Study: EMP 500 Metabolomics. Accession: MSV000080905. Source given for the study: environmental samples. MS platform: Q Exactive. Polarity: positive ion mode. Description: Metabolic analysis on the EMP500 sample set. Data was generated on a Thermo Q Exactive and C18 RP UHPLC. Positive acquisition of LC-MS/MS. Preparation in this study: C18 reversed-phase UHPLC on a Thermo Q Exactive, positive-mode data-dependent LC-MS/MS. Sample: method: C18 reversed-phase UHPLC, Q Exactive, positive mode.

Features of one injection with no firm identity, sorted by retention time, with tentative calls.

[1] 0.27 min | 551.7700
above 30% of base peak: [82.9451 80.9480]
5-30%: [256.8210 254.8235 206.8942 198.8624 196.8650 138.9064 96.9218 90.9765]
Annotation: Likely inorganic or metal-containing ion. Confidence 0.65.

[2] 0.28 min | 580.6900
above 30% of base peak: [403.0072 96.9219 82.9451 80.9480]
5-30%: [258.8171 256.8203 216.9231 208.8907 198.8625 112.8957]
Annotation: Likely inorganic or metal-containing ion. Confidence 0.65.

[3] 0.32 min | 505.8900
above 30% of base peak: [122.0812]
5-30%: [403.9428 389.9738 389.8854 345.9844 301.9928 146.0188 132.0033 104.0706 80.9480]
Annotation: Fragments with one fitting formula: 122.0812 C4H12NO3+, 104.0706 C4H10NO2+.
